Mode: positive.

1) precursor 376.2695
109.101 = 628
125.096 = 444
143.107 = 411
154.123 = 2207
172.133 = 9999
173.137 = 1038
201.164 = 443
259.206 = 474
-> Tentative composition C19H38NO6+. Another ion of the same compound would help confirm this. Estimated probability 0.56. Observed at 3.1 min.
Peak assignments: 109.101 C8H13+; 125.096 C8H13O+; 143.107 C8H15O2+; 154.123 C9H16NO+; 172.133 C9H18NO2+; 201.164 C15H21+; 259.206 C18H27O+

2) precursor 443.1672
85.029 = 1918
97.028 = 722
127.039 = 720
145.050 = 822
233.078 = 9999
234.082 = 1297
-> Tentative composition C22H28NaO8+. Estimated probability 0.89. Observed at 3.2 min.
Peak assignments: 85.029 C4H5O2+; 97.028 C5H5O2+; 127.039 C6H7O3+; 145.050 C6H9O4+; 233.078 C11H14NaO4+

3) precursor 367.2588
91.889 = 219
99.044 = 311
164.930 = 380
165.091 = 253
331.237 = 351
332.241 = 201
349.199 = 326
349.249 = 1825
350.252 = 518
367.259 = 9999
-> C20H35N2O4+; most likely C20H34N2O4 as [M+H]+. No structure assigned. Estimated probability 0.81. Observed at 3.4 min.
Structure candidates for C20H34N2O4 [M+H]+, most likely first: CCCCCCC1CCC2(NC(=O)NC2=O)C1CCCCCCC(=O)O: 0.21; O=C(CN1CCCC(C(=O)C2CCCCC2)C1)C1CCC(N(O)O)CC1: 0.03; other: 0.76
Peak assignments: 99.044 C5H7O2+; 165.091 C10H13O2+; 331.237 C20H31N2O2+; 349.249 C20H33N2O3+; 367.259 C20H35N2O4+ (precursor)

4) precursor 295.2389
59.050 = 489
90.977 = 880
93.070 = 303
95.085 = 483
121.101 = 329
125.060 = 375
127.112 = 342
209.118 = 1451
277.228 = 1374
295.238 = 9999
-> Mass differences fit H2O to 277.228. Small ions: 127.112 C8H15O+, 125.060 C7H9O2+, 121.101 C9H13+, 95.085 C7H11+, 93.070 C7H9+, 59.050 C3H7O+. No formula scored well. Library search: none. Observed at 3.6 min.

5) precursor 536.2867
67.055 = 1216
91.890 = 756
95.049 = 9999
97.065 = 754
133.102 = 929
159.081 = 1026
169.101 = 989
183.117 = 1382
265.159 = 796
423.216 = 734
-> Small ions: 169.101 C13H13+, 133.102 C10H13+, 97.065 C6H9O+, 95.049 C6H7O+, 67.055 C5H7+. Formula candidates: C28H42NO9+ (score 0.13, explains 79%). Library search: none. Observed at 3.9 min.

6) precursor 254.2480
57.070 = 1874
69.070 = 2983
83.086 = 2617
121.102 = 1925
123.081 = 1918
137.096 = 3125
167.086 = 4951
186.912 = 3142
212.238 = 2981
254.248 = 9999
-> Ion formula C16H32NO+; adduct and structure open. A better scan would help confirm this. Estimated probability 0.97. Observed at 4.4 min.
Peak assignments: 57.070 C4H9+; 69.070 C5H9+; 83.086 C6H11+; 121.102 C9H13+; 123.081 C8H11O+; 137.096 C9H13O+; 212.238 C14H30N+; 254.248 C16H32NO+ (precursor)

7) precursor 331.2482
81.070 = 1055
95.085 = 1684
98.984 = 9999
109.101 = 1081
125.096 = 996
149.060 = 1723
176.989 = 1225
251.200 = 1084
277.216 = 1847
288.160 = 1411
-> C18H35O5+; most likely C18H34O5 as [M+H]+. No structure assigned. Some main peaks are unassigned, so the spectrum may be mixed. Observed at 4.6 min.

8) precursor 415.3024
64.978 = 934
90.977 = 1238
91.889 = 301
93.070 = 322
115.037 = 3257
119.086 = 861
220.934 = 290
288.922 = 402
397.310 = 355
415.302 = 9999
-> Small ions: 119.086 C9H11+, 93.070 C7H9+. No formula scored well. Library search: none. Observed at 5.4 min.

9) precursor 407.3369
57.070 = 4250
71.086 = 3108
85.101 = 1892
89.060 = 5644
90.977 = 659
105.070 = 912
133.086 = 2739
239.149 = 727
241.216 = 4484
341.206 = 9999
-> Ion formula C22H47O6+; adduct and structure open. Estimated probability 0.95. Observed at 5.8 min.
Peak assignments: 57.070 C4H9+; 71.086 C5H11+; 85.101 C6H13+; 105.070 C8H9+; 239.149 C10H23O6+

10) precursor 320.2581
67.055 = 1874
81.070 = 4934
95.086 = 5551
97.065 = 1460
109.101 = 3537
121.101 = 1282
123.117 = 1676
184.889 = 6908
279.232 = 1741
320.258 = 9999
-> Ion formula C20H34NO2+; adduct and structure open. Estimated probability 1.00. Observed at 6.4 min.
Peak assignments: 67.055 C5H7+; 81.070 C6H9+; 95.086 C7H11+; 97.065 C6H9O+; 109.101 C8H13+; 121.101 C9H13+; 123.117 C9H15+; 279.232 C18H31O2+; 320.258 C20H34NO2+ (precursor)

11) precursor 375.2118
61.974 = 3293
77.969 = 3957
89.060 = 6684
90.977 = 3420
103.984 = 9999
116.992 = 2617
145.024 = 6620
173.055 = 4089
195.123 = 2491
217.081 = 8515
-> Small ions: 89.060 C4H9O2+. Commonly read as 89.060 (polyethylene glycol unit), though other structures fit. No formula scored well. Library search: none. Observed at 6.4 min.

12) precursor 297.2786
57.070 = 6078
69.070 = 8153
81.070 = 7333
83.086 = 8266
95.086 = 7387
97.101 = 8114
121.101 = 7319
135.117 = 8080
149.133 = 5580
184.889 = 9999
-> Ion formula C19H37O2+; adduct and structure open. Estimated probability 0.99. Observed at 6.7 min.
Peak assignments: 57.070 C4H9+; 69.070 C5H9+; 81.070 C6H9+; 83.086 C6H11+; 95.086 C7H11+; 97.101 C7H13+; 121.101 C9H13+; 135.117 C10H15+; 149.133 C11H17+

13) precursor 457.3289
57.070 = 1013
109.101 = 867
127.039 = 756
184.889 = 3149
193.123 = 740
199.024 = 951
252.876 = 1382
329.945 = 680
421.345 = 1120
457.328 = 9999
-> Small ions: 127.039 C6H7O3+, 109.101 C8H13+, 57.070 C4H9+. No formula scored well. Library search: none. Observed at 6.8 min.

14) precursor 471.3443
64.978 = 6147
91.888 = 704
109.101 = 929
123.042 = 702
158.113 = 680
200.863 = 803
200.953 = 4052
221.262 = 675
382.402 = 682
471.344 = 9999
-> Small ions: 109.101 C8H13+. No formula scored well. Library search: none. Observed at 7.0 min.

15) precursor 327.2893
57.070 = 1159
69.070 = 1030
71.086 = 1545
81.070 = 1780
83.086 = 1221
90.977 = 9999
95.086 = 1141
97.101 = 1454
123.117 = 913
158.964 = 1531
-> C20H39O3+; most likely C20H38O3 as [M+H]+. No structure assigned. Some main peaks are unassigned, so the spectrum may be mixed. Observed at 7.1 min.

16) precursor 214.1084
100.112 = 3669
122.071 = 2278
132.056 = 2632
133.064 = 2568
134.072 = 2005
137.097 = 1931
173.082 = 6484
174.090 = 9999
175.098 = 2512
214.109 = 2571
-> Tentative composition C11H12N5+. A better scan would help confirm this. Estimated probability 0.83. Observed at 7.4 min.
Peak assignments: 122.071 C6H8N3+; 132.056 C7H6N3+; 133.064 C7H7N3+•; 134.072 C7H8N3+; 173.082 C9H9N4+; 174.090 C9H10N4+•; 175.098 C9H11N4+; 214.109 C11H12N5+ (precursor)
